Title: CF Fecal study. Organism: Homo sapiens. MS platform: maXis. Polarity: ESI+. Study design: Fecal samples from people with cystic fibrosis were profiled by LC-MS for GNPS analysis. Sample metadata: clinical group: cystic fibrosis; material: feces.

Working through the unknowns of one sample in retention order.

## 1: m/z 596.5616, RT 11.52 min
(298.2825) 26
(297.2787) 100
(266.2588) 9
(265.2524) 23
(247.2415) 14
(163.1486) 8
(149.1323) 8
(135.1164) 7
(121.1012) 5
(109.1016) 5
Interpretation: C37H74NO4+; most likely C37H70O4 as [M+NH4]+. No structure assigned. Estimated probability 0.80.
Peak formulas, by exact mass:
- 297.2787 = C19H37O2+
- 265.2524 = C18H33O+
- 247.2415 = C18H31+
- 163.1486 = C12H19+
- 149.1323 = C11H17+
- 135.1164 = C10H15+
- 121.1012 = C9H13+
- 109.1016 = C8H13+

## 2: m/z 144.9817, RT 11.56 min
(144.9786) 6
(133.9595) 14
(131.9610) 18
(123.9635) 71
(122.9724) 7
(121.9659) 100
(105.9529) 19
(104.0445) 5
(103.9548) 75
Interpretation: Reads as inorganic or metal-containing ion. Estimated probability 0.80.

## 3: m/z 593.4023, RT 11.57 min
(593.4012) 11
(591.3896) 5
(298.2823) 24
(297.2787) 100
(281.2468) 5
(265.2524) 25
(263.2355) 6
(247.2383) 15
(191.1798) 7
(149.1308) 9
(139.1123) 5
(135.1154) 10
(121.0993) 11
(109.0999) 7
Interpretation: Tentative composition C32H58NaO8+. This spectrum alone may not be enough to confirm it. Estimated probability 0.63.
Peak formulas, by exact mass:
- 593.4012 = C32H58NaO8+ precursor
- 297.2787 = C19H37O2+
- 281.2468 = C18H33O2+
- 265.2524 = C18H33O+
- 191.1798 = C14H23+
- 139.1123 = C9H15O+
- 109.0999 = C8H13+
Structure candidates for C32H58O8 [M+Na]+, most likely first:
- tris(2-ethylhexyl) 2-acetyloxypropane-1,2,3-tricarboxylate, CCCCC(CC)COC(=O)CC(CC(=O)OCC(CC)CCCC)(OC(C)=O)C(=O)OCC(CC)CCCC: 0.31
- CC(=O)OC(CC(=O)OCCCCCC(C)C)(CC(=O)OCCCCCC(C)C)C(=O)OCCCCCC(C)C: 0.03
- other: 0.66

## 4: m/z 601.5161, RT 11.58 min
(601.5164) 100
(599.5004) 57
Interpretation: Tentative composition C37H70NaO4+. This ion alone may not settle the call.

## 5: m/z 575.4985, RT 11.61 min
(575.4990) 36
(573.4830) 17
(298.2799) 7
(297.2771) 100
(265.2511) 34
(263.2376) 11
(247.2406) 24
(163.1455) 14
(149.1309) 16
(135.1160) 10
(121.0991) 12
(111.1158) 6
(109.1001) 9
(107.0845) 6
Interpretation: C35H68NaO4+; most likely C35H68O4 as [M+Na]+. No structure assigned. Estimated probability 0.73.
Peak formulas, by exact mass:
- 575.4990 = C35H68NaO4+ precursor
- 297.2771 = C19H37O2+
- 263.2376 = C18H31O+
- 135.1160 = C10H15+
- 111.1158 = C8H15+
- 109.1001 = C8H13+
- 107.0845 = C8H11+
Structure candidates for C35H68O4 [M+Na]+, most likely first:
- 3-hexadecanoyloxypropyl hexadecanoate, CCCCCCCCCCCCCCCC(=O)OCCCOC(=O)CCCCCCCCCCCCCCC: 0.08
- 2-hexadecanoyloxypropyl hexadecanoate, CCCCCCCCCCCCCCCC(=O)OCC(C)OC(=O)CCCCCCCCCCCCCCC: 0.05
- methyl 18-hexadecanoyloxyoctadecanoate, CCCCCCCCCCCCCCCC(=O)OCCCCCCCCCCCCCCCCCC(=O)OC: 0.05
- other: 0.82

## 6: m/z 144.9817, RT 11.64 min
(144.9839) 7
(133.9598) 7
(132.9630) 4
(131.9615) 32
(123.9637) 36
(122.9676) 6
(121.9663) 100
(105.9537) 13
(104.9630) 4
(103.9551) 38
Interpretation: Reads as inorganic or metal-containing ion. Estimated probability 0.80.

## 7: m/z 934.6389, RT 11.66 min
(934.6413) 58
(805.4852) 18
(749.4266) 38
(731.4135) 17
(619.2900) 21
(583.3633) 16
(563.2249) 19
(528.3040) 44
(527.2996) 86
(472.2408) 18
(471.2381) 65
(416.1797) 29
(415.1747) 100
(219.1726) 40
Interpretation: Tentatively CC(C)(C)c1cc(CCC(=O)OCC(CO)(COC(=O)CCc2cc(C(C)(C)C)c(O)c(C(C)(C)C)c2)COC(=O)CCc2cc(C(C)(C)C)c(O)c(C(C)(C)C)c2)cc(C(C)(C)C)c1O or a related isomer (C56H84O10, [M+NH4]+). This ion alone may not settle the call. Estimated probability 0.50.
Peak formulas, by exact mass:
- 934.6413 = C56H88NO10+ precursor
- 805.4852 = C48H69O10+
- 749.4266 = C44H61O10+
- 583.3633 = C35H51O7+
- 528.3040 = C31H44O7+•
- 527.2996 = C31H43O7+
- 471.2381 = C27H35O7+
- 415.1747 = C23H27O7+
- 219.1726 = C15H23O+

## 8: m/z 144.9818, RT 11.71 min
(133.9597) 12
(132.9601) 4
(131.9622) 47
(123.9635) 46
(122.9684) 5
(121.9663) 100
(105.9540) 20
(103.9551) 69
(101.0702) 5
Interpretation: Reads as inorganic or metal-containing ion. Estimated probability 0.80.

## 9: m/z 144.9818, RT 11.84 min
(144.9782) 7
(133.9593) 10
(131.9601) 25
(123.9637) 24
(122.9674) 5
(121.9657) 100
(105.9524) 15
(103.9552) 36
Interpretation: Reads as inorganic or metal-containing ion. Estimated probability 0.80.

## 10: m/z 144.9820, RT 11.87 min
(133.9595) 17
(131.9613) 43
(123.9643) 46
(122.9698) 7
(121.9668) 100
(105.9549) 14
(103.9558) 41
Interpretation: Reads as inorganic or metal-containing ion. Estimated probability 0.80.

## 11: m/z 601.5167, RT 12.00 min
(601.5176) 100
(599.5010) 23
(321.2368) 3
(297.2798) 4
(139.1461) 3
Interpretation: Tentative composition C37H70NaO4+. This ion alone may not settle the call.

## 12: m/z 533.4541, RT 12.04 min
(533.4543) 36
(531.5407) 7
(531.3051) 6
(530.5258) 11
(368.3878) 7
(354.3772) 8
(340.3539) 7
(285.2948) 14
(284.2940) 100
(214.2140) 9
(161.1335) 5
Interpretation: Tentative composition C32H62NaO4+. This ion alone may not settle the call. Some main peaks are unassigned, so the spectrum may be mixed.

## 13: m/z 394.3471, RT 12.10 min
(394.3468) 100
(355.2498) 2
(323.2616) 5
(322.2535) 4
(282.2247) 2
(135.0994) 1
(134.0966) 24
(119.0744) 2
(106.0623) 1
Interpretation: [M+H]+ of C28H43N; best candidate, uncertain: DODPA, CC(C)(C)CC(C)(C)c1ccc(Nc2ccc(C(C)(C)CC(C)(C)C)cc2)cc1. Estimated probability 0.70.
Peak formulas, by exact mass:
- 394.3468 = C28H44N+ precursor
- 323.2616 = C23H33N+•
- 322.2535 = C23H32N+ (C5H12 lost)
- 134.0966 = C9H12N+
Structure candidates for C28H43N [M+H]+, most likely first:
- DODPA, CC(C)(C)CC(C)(C)c1ccc(Nc2ccc(C(C)(C)CC(C)(C)C)cc2)cc1: 0.70
- CCCCCC(C)(C)c1ccc(Nc2ccc(C(C)(C)CCCCC)cc2)cc1: 0.12
- CCC(C)(C)C(C)(C)c1ccc(Nc2ccc(C(C)(C)C(C)(C)CC)cc2)cc1: 0.04
- other: 0.14

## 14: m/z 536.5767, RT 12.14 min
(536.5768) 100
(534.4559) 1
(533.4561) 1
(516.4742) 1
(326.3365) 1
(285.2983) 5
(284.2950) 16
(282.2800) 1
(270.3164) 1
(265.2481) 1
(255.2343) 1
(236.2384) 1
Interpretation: Tentative composition C36H74NO+. This scan alone may not settle the call. Estimated probability 0.87.
Peak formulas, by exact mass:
- 536.5768 = C36H74NO+ precursor
- 284.2950 = C18H38NO+
- 282.2800 = C18H36NO+
- 270.3164 = C18H40N+
Structure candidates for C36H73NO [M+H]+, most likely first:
- N-octadecyloctadecanamide, CCCCCCCCCCCCCCCCCCNC(=O)CCCCCCCCCCCCCCCCC: 0.33
- 16-methyl-N-(16-methylheptadecyl)heptadecanamide, CC(C)CCCCCCCCCCCCCCCNC(=O)CCCCCCCCCCCCCCC(C)C: 0.16
- other: 0.51

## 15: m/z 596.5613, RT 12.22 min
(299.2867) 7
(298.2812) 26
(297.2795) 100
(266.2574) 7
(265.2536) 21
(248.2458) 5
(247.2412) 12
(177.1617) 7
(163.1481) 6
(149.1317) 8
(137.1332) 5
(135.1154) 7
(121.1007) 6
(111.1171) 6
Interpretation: C37H74NO4+; most likely C37H70O4 as [M+NH4]+. No structure assigned. Estimated probability 0.80.
Peak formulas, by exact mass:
- 297.2795 = C19H37O2+
- 265.2536 = C18H33O+
- 247.2412 = C18H31+
- 163.1481 = C12H19+
- 149.1317 = C11H17+
- 137.1332 = C10H17+
- 121.1007 = C9H13+
- 111.1171 = C8H15+

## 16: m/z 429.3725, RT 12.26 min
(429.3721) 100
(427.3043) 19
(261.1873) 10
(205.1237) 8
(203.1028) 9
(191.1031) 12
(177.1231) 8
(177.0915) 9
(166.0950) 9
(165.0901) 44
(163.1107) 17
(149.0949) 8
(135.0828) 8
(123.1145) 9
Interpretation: The ion is C29H49O2+. This scan alone may not settle the call.

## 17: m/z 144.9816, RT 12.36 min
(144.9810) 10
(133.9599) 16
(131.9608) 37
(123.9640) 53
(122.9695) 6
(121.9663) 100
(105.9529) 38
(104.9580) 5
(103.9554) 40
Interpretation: Reads as inorganic or metal-containing ion. Estimated probability 0.80.

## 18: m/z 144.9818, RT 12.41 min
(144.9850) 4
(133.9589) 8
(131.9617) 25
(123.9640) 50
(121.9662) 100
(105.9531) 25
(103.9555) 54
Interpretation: Reads as inorganic or metal-containing ion. Estimated probability 0.80.

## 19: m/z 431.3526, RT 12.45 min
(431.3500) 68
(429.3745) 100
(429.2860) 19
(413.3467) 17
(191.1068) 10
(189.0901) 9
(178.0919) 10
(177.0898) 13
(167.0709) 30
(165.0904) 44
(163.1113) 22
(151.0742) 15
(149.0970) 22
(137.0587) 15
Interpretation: The ion is C28H47O3+. This scan alone may not settle the call.

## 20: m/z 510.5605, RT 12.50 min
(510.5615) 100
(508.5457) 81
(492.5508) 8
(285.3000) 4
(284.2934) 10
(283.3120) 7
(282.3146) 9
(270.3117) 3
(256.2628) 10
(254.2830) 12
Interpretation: The ion is C34H72NO+.

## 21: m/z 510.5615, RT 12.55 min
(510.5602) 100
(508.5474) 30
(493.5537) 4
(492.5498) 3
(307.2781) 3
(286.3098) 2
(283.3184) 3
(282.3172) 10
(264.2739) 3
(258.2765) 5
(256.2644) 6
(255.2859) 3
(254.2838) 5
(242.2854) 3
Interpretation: Tentative composition C34H72NO+. This scan alone may not settle the call.

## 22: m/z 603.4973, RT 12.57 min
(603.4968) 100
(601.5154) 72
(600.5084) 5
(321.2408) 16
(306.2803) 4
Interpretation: Tentative composition C36H68NaO5+. This scan alone may not settle the call.

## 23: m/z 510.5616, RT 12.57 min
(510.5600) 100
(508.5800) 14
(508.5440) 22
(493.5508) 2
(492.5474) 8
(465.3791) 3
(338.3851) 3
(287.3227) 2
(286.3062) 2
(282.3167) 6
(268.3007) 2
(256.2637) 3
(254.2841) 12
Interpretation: Tentative composition C34H72NO+.

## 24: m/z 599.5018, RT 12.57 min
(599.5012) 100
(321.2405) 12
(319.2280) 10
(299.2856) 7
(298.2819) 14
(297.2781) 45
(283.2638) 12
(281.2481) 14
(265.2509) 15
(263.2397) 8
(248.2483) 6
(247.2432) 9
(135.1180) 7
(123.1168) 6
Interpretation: C37H68NaO4+; most likely C37H68O4 as [M+Na]+. No structure assigned. This scan alone may not settle the call. Estimated probability 0.89.
Peak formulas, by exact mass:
- 599.5012 = C37H68NaO4+ precursor
- 319.2280 = C20H31O3+
- 297.2781 = C19H37O2+
- 283.2638 = C18H35O2+
- 281.2481 = C18H33O2+
- 123.1168 = C9H15+
Structure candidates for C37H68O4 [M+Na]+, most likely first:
- CCCCCC=CCC=CCCCCCCCC(=O)OC(C)COC(=O)CCCCCCCCCCCCCCC: 0.11
- [(Z)-octadec-9-enoyl]oxymethyl (Z)-octadec-9-enoate, CCCCCCCCC=CCCCCCCCC(=O)OCOC(=O)CCCCCCCC=CCCCCCCCC: 0.03
- 3-hexadecanoyloxypropyl (9Z,12Z)-octadeca-9,12-dienoate, CCCCCC=CCC=CCCCCCCCC(=O)OCCCOC(=O)CCCCCCCCCCCCCCC: 0.03
- other: 0.83

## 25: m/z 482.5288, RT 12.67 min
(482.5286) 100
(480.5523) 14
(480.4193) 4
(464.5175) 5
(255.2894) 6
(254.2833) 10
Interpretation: Tentative composition C32H68NO+. This scan alone may not settle the call.

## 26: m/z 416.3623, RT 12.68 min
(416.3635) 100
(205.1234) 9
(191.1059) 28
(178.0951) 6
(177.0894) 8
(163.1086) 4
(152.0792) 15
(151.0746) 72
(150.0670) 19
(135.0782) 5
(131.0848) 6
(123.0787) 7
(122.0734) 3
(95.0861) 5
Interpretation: Candidate ion formulas, none certain: C26H46N3O+, score 0.11. Low-mass fragments fit 131.0848 C10H11+, 95.0861 C7H11+.

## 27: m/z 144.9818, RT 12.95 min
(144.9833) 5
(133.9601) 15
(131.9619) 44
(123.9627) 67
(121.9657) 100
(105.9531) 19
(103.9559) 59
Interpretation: Reads as inorganic or metal-containing ion. Estimated probability 0.80.

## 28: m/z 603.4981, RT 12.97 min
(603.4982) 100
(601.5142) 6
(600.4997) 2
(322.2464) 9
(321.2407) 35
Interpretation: Tentative composition C36H68NaO5+. Estimated probability 0.58.
Structure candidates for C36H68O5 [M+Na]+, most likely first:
- [(Z,12R)-12-hydroxyoctadec-9-enoyl] 12-hydroxyoctadecanoate, CCCCCCC(O)CC=CCCCCCCCC(=O)OC(=O)CCCCCCCCCCC(O)CCCCCC: 0.12
- 12-[(Z,12R)-12-hydroxyoctadec-9-enoyl]oxyoctadecanoic acid, CCCCCCC(O)CC=CCCCCCCCC(=O)OC(CCCCCC)CCCCCCCCCCC(=O)O: 0.06
- other: 0.82

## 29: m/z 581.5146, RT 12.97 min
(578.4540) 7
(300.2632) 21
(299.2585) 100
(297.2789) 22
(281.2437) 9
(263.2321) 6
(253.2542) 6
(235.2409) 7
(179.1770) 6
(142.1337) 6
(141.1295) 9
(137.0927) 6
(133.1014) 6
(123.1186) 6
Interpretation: C36H69O5+; most likely C36H68O5 as [M+H]+. No structure assigned. This ion alone may not settle the call. Estimated probability 0.80.
Peak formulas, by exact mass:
- 299.2585 = C18H35O3+
- 297.2789 = C19H37O2+
- 235.2409 = C17H31+
- 133.1014 = C10H13+
